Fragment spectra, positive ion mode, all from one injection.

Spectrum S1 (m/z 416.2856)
	87.0442:40 C4H7O2+
	89.0598:999 C4H9O2+
	131.0705:24
	133.0861:889
	177.1123:327 C8H17O4+
	221.1387:52 C10H21O5+
	239.1491:21
	283.1754:57 C12H27O7+
	327.2018:44 C14H31O8+
	371.2281:556 C16H35O9+
	416.2859:108 C18H42NO9+ (precursor)
Likely formula C18H38O9 ([M+NH4]+, ion C18H42NO9+). Estimated probability 0.84. It comes off at 215 s.
Ranked candidates for C18H38O9 [M+NH4]+: 3,6,9,12,15,18,21,24-octaoxahexacosan-1-ol, CCOCCOCCOCCOCCOCCOCCOCCOCCO (0.41); something else (0.59)

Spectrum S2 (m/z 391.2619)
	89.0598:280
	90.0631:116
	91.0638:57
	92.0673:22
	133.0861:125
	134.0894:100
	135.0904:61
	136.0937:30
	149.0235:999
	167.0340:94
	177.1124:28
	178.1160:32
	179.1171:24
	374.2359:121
Precursor loses NH3 to 374.2359. Candidate ion formulas, none certain: C19H39N2O4S+ (score 0.57, explains 59%). The first would be C19H38N2O4S as [M+H]+. If C19H39N2O4S+: assigned ions: 374.2359 C19H36NO4S+, 167.0340 C8H7O4+, 149.0235 C8H5O3+. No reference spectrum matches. It comes off at 216 s.

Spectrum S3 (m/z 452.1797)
	87.0442:21
	89.0598:274 C4H9O2+
	117.0546:999 C5H9O3+
	133.0859:238
	161.0809:122 C7H13O4+
	177.1122:72 C8H17O4+
	249.1334:30
	355.1966:415 C15H31O9+
	372.2230:92 C15H34NO9+
Likely formula C15H30O12S ([M+NH4]+, ion C15H34NO12S+). Likely class: Organic sulfuric acids and derivatives. Estimated probability 0.80. It comes off at 216 s.
Ranked candidates for C15H30O12S [M+NH4]+: COC(=O)COCCOCCOCCOCCOCCOCCOS(=O)(=O)O (in silico) (0.16); something else (0.84)

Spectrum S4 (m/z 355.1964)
	87.0442:33
	89.0599:346 C4H9O2+
	103.0391:39
	117.0548:999 C5H9O3+
	133.0861:167
	161.0812:61 C7H13O4+
	177.1124:27
	255.1340:26
Tentatively COC(=O)COCCOCCOCCOCCOCCOCCO (C15H30O9, [M+H]+). Estimated probability 0.62. It comes off at 216 s.
Ranked candidates for C15H30O9 [M+H]+: COC(=O)COCCOCCOCCOCCOCCOCCO (0.62); something else (0.38)

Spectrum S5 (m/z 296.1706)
	87.0442:349 C4H7O2+
	89.0598:457 C4H9O2+
	103.0390:999 C4H7O3+
	103.0753:70 C5H11O2+
	131.0703:297 C6H11O3+
	133.0860:189
	147.0652:133 C6H11O4+
	175.0966:136 C8H15O4+
	177.1123:131 C8H17O4+
	191.0915:99 C8H15O5+
	251.1490:75 C11H23O6+
	269.1597:121 C11H25O7+
	279.1441:198 C12H23O7+
	296.1704:118 C12H26NO7+ (precursor)
Tentatively 1,4,7,10,13,16-hexaoxacyclooctadecan-2-one, O=C1COCCOCCOCCOCCOCCO1 (C12H22O7, [M+NH4]+). Estimated probability 0.66. It comes off at 217 s.
Ranked candidates for C12H22O7 [M+NH4]+: 1,4,7,10,13,16-hexaoxacyclooctadecan-2-one, O=C1COCCOCCOCCOCCOCCO1 (0.66); something else (0.34)

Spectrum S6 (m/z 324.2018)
	87.0441:64 C4H7O2+
	88.0758:53 C4H10NO+
	89.0597:89 C4H9O2+
	101.0599:60 C5H9O2+
	102.0551:176 C4H8NO2+
	103.0390:159 C4H7O3+
	115.0756:50 C6H11O2+
	117.0546:103 C5H9O3+
	260.1285:47
	278.1043:54
	279.1445:57 C12H23O7+
	306.0988:116
	306.1371:67
	324.2018:999 C14H30NO7+ (precursor)
Best ion formula, uncertain: C14H30NO7+. This ion alone may not settle the call. Estimated probability 0.75. It comes off at 217 s.

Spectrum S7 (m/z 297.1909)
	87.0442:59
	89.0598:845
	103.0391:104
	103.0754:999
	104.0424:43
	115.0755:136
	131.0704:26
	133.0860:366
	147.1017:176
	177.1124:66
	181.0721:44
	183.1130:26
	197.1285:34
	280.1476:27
Low-mass fragments fit 147.1017 C7H15O3+, 103.0754 C5H11O2+, 89.0598 C4H9O2+, 87.0442 C4H7O2+. Possible markers: 89.0598 (polyethylene glycol unit). Candidate ion formulas, none certain: C13H29O7+ (score 0.49, explains 76%). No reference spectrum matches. It comes off at 218 s.

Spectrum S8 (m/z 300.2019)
	87.0442:999 C4H7O2+
	131.0704:186 C6H11O3+
	219.1229:230 C10H19O5+
	237.1335:77 C10H21O6+
[M+NH4]+ of C12H26O7; a weak lead is Hexaethylene glycol, OCCOCCOCCOCCOCCOCCO or something close to it. Estimated probability 0.61. It comes off at 220 s.
Ranked candidates for C12H26O7 [M+NH4]+: Hexaethylene glycol, OCCOCCOCCOCCOCCOCCO (0.47); something else (0.53)

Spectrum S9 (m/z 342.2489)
	86.0966:125
	87.0442:295 C4H7O2+
	89.0599:999 C4H9O2+
	99.0442:147 C5H7O2+
	103.0391:505 C4H7O3+
	103.0755:469 C5H11O2+
	116.0710:85
	131.0704:206 C6H11O3+
	133.0861:811
	147.1019:181 C7H15O3+
	177.1126:158 C8H17O4+
	239.1493:959 C10H23O6+
	297.1914:524 C13H29O7+
	342.2531:132 C15H36NO7+ (precursor)
Likely formula C15H32O7 ([M+NH4]+, ion C15H36NO7+). Estimated probability 0.78. It comes off at 221 s.

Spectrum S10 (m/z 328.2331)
	87.0443:999 C4H7O2+
	89.0599:818 C4H9O2+
	99.0442:69 C5H7O2+
	112.0509:120
	117.0547:110 C5H9O3+
	131.0704:230 C6H11O3+
	133.0860:660
	168.0656:84
	177.1124:108 C8H17O4+
	219.1227:440
	237.1335:243
	247.0973:68
	283.1759:160 C12H27O7+
	293.1026:83
Likely formula C14H30O7 ([M+NH4]+, ion C14H34NO7+). A better scan would help confirm this. Estimated probability 0.74. It comes off at 221 s.

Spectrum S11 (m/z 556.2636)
	87.0442:66 C4H7O2+
	89.0598:999 C4H9O2+
	131.0704:30
	133.0860:748
	177.1123:243 C8H17O4+
	221.1386:57 C10H21O5+
	283.1754:24
	371.2280:25
	415.2538:28
	459.2804:550 C20H43O11+
	476.3069:130
Tentatively O=S(=O)(O)OCCOCCOCCOCCOCCOCCOCCOCCOCCOCCO (C20H42O14S, [M+NH4]+). Estimated probability 0.65. It comes off at 221 s.
Ranked candidates for C20H42O14S [M+NH4]+: O=S(=O)(O)OCCOCCOCCOCCOCCOCCOCCOCCOCCOCCO (0.65); something else (0.35)

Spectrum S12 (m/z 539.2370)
	87.0442:69 C4H7O2+
	89.0599:999 C4H9O2+
	131.0703:30
	133.0860:708
	177.1124:231 C8H17O4+
	221.1387:36
	459.2805:139 C20H43O11+
Tentatively O=S(=O)(O)OCCOCCOCCOCCOCCOCCOCCOCCOCCOCCO (C20H42O14S, [M+H]+). Likely class: Organic sulfuric acids and derivatives. Estimated probability 0.63. It comes off at 222 s.
Ranked candidates for C20H42O14S [M+H]+: O=S(=O)(O)OCCOCCOCCOCCOCCOCCOCCOCCOCCOCCO (0.63); something else (0.37)

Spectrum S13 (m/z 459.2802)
	87.0442:78 C4H7O2+
	89.0599:999 C4H9O2+
	107.0705:30
	131.0703:26
	133.0861:604
	177.1124:110 C8H17O4+
	182.0498:34
	208.0289:59
	327.0870:26
Likely decaethylene glycol, OCCOCCOCCOCCOCCOCCOCCOCCOCCOCCO (C20H42O11, [M+H]+). Estimated probability 0.80. It comes off at 222 s.
Ranked candidates for C20H42O11 [M+H]+: decaethylene glycol, OCCOCCOCCOCCOCCOCCOCCOCCOCCOCCO (0.80); something else (0.20)

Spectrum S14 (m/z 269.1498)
	82.0653:28
	84.0809:76 C5H10N+
	94.0652:79 C6H8N+
	120.0809:23
	132.0808:21
	134.0965:24
	146.0963:22
	148.1122:698 C10H14N+
	158.0966:160 C11H12N+
	163.1232:34
	175.1231:999 C11H15N2+
	176.1070:62 C11H14NO+
	219.1131:72 C12H15N2O2+
	237.1236:99 C12H17N2O3+
Likely formula C13H20N2O4 ([M+H]+, ion C13H21N2O4+). Estimated probability 0.90. It comes off at 223 s.
Ranked candidates for C13H20N2O4 [M+H]+: COCc1ccc(C=O)n1CCCCC(N)C(=O)O (in silico) (0.15); COC(=O)C(N)CCCCn1c(C=O)ccc1CO (in silico) (0.05); something else (0.80)

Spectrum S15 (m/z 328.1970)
	87.0441:26
	89.0597:258 C4H9O2+
	103.0389:27
	117.0545:999 C5H9O3+
	133.0858:155
	161.0808:73 C7H13O4+
	177.1121:51 C8H17O4+
	311.1700:115 C13H27O8+
Likely COC(=O)COCCOCCOCCOCCOCCO (C13H26O8, [M+NH4]+). Estimated probability 0.73. It comes off at 224 s.
Ranked candidates for C13H26O8 [M+NH4]+: COC(=O)COCCOCCOCCOCCOCCO (0.73); something else (0.27)

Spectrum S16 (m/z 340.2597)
	96.0808:211 C6H10N+
	113.1074:102 C6H13N2+
	114.0915:227 C6H12NO+
	209.1651:504 C12H21N2O+
	226.1915:64 C12H24N3O+
	227.1758:210 C12H23N2O2+
	228.1600:22
	322.2494:999 C18H32N3O2+
	340.2598:857 C18H34N3O3+ (precursor)
Likely O=C1CCCCCNC(=O)CCCCCNC(=O)CCCCCN1 (C18H33N3O3, [M+H]+). Likely class: Lactams. Estimated probability 0.75. It comes off at 225 s.
Ranked candidates for C18H33N3O3 [M+H]+: O=C1CCCCCNC(=O)CCCCCNC(=O)CCCCCN1 (0.75); something else (0.25)

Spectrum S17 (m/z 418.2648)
	87.0443:967 C4H7O2+
	89.0599:235 C4H9O2+
	103.0391:999 C4H7O3+
	103.0754:113 C5H11O2+
	104.0424:237
	105.0433:246
	113.0598:103 C6H9O2+
	131.0704:168 C6H11O3+
	133.0860:154
	147.0653:86 C6H11O4+
	175.0967:103 C8H15O4+
	351.2018:44 C16H31O8+
	355.1870:59
	401.1916:44
Likely formula C17H36O10 ([M+NH4]+, ion C17H40NO10+). A better scan would help confirm this. Estimated probability 0.76. It comes off at 225 s.

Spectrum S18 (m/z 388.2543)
	87.0442:742 C4H7O2+
	89.0599:945 C4H9O2+
	99.0442:38
	117.0548:999 C5H9O3+
	131.0704:139 C6H11O3+
	133.0861:699
	161.0810:104 C7H13O4+
	175.0968:42 C8H15O4+
	177.1124:195 C8H17O4+
	181.0974:58
	219.1227:38
	308.1971:41
	353.1813:73
	371.2281:236 C16H35O9+
[M+NH4]+ of C16H34O9; probably Octaethylene glycol, OCCOCCOCCOCCOCCOCCOCCOCCO or a near isomer. Estimated probability 0.88. It comes off at 227 s.
Ranked candidates for C16H34O9 [M+NH4]+: Octaethylene glycol, OCCOCCOCCOCCOCCOCCOCCOCCO (0.41); something else (0.59)

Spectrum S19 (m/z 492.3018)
	87.0443:999 C4H7O2+
	89.0599:307 C4H9O2+
	95.0492:34
	113.0599:175 C6H9O2+
	117.0911:34
	131.0704:128 C6H11O3+
	133.0861:185
	139.0756:23
	157.0862:47 C8H13O3+
	175.0969:61 C8H15O4+
	177.1127:49 C8H17O4+
	219.1226:29
	439.2545:27
[M+NH4]+ of C20H42O12; a weak lead is OCCOCCOCCOCCOCCOOCCOCCOCCOCCOCCO or something close to it. Estimated probability 0.52. It comes off at 230 s.
Ranked candidates for C20H42O12 [M+NH4]+: OCCOCCOCCOCCOCCOOCCOCCOCCOCCOCCO (0.20); something else (0.80)

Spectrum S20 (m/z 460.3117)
	87.0442:53 C4H7O2+
	89.0598:999 C4H9O2+
	131.0705:26
	133.0860:849
	177.1123:288 C8H17O4+
	221.1387:53 C10H21O5+
	283.1756:29
	327.2011:35
	371.2280:34
	415.2542:351 C18H39O10+
	460.3121:113 C20H46NO10+ (precursor)
Tentatively PEG-10EO, CCOCCOCCOCCOCCOCCOCCOCCOCCOCCO (C20H42O10, [M+NH4]+). Estimated probability 0.55. It comes off at 230 s.
Ranked candidates for C20H42O10 [M+NH4]+: PEG-10EO, CCOCCOCCOCCOCCOCCOCCOCCOCCOCCO (0.55); something else (0.45)

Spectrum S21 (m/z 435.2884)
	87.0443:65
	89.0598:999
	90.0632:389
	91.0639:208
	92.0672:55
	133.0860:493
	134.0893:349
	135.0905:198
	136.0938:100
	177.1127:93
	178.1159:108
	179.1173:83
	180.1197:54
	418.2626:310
Precursor loses NH3 to 418.2626. Low-mass fragments fit 89.0598 C4H9O2+, 87.0443 C4H7O2+. Possible markers: 89.0598 (polyethylene glycol unit). Formula: undetermined. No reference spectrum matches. It comes off at 232 s.

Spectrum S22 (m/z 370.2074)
	87.0443:48 C4H7O2+
	103.0391:212 C4H7O3+
	103.0755:81 C5H11O2+
	117.0548:999 C5H9O3+
	125.0599:23
	161.0811:70 C7H13O4+
	205.1071:35
	221.1018:29
	227.1033:108
	265.1286:29
	267.1444:94 C11H23O7+
	279.1447:35
	325.1498:95 C13H25O9+
	370.2085:345 C15H32NO9+ (precursor)
Likely formula C15H28O9 ([M+NH4]+, ion C15H32NO9+). Estimated probability 0.81. It comes off at 233 s.
Ranked candidates for C15H28O9 [M+NH4]+: COC(=O)CCOCCOCCOCCOCCOCC(=O)OC (0.21); COC(=O)CCOCCOCCOCCOCCOCCC(=O)O (0.13); something else (0.66)

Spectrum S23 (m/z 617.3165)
	87.0442:88 C4H7O2+
	89.0598:999 C4H9O2+
	131.0704:36
	133.0860:780
	175.0965:24
	177.1123:244 C8H17O4+
	221.1386:43 C10H21O5+
	283.1753:28
	459.2804:25
	503.3068:651
	520.3331:515
Best ion formula, uncertain: C22H53N2O15S+. This ion alone may not settle the call. Estimated probability 0.78. It comes off at 233 s.

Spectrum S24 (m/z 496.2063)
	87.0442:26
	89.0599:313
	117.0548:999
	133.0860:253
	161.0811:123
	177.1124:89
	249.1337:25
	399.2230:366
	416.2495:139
Precursor loses SO3 to 416.2495. Low-mass fragments fit 161.0811 C7H13O4+, 117.0548 C5H9O3+, 89.0599 C4H9O2+. Possible markers: 89.0599 (polyethylene glycol unit). Candidate ion formulas, none certain: C17H38NO13S+ (score 0.09, explains 100%). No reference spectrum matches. It comes off at 234 s.

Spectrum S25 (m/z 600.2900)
	87.0442:81 C4H7O2+
	89.0599:999 C4H9O2+
	131.0703:37
	133.0860:733
	175.0969:25
	177.1124:231 C8H17O4+
	221.1387:49 C10H21O5+
	283.1754:28
	459.2804:24
	503.3069:431 C22H47O12+
	520.3331:132
Tentatively O=S(=O)(O)OCCOCCOCCOCCOCCOCCOCCOCCOCCOCCOCCO (C22H46O15S, [M+NH4]+). Estimated probability 0.67. It comes off at 234 s.
Ranked candidates for C22H46O15S [M+NH4]+: O=S(=O)(O)OCCOCCOCCOCCOCCOCCOCCOCCOCCOCCOCCO (0.67); something else (0.33)

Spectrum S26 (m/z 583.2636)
	87.0442:85 C4H7O2+
	89.0599:999 C4H9O2+
	107.0705:29
	131.0704:32
	133.0860:686
	177.1124:207 C8H17O4+
	221.1387:31
	283.1748:21
	503.3069:87 C22H47O12+
Tentatively O=S(=O)(O)OCCOCCOCCOCCOCCOCCOCCOCCOCCOCCOCCO (C22H46O15S, [M+H]+). Likely class: Organic sulfuric acids and derivatives. Estimated probability 0.52. It comes off at 234 s.
Ranked candidates for C22H46O15S [M+H]+: O=S(=O)(O)OCCOCCOCCOCCOCCOCCOCCOCCOCCOCCOCCO (0.52); something else (0.48)

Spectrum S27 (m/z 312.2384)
	87.0442:999 C4H7O2+
	89.0598:183 C4H9O2+
	99.0442:47 C5H7O2+
	103.0391:34
	117.0548:35
	117.0911:111 C6H13O2+
	131.0704:82 C6H11O3+
	133.0861:112
	161.1174:35
	175.0967:204
	263.1492:50
	267.1806:202 C12H27O6+
	280.1758:36
	312.2386:36 C14H34NO6+ (precursor)
Likely formula C14H30O6 ([M+NH4]+, ion C14H34NO6+). Estimated probability 0.75. It comes off at 236 s.

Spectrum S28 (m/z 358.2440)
	87.0442:48 C4H7O2+
	89.0598:723 C4H9O2+
	103.0754:999 C5H11O2+
	117.0547:63 C5H9O3+
	133.0860:535
	147.1017:416 C7H15O3+
	177.1123:149 C8H17O4+
	221.1381:20
	253.1647:25
	297.1907:27
	323.1129:22
	341.2173:350 C15H33O8+
Likely COCCOCCOCCOCCOCCOCCOCCO (C15H32O8, [M+NH4]+). Estimated probability 0.76. It comes off at 239 s.
Ranked candidates for C15H32O8 [M+NH4]+: COCCOCCOCCOCCOCCOCCOCCO (0.76); something else (0.24)

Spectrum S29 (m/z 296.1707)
	87.0443:80 C4H7O2+
	89.0599:92 C4H9O2+
	99.0442:129 C5H7O2+
	100.0478:67
	101.0599:70 C5H9O2+
	117.0548:999 C5H9O3+
	160.1211:68
	250.1085:69
	251.1501:94 C11H23O6+
	260.1608:83
	278.1091:120
	278.1402:136
	278.1755:199
	296.1714:436 C12H26NO7+ (precursor)
Likely formula C12H22O7 ([M+NH4]+, ion C12H26NO7+). Estimated probability 0.83. It comes off at 239 s.

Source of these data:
Source given for the study: environmental samples
Instrument: Q Exactive
Preparation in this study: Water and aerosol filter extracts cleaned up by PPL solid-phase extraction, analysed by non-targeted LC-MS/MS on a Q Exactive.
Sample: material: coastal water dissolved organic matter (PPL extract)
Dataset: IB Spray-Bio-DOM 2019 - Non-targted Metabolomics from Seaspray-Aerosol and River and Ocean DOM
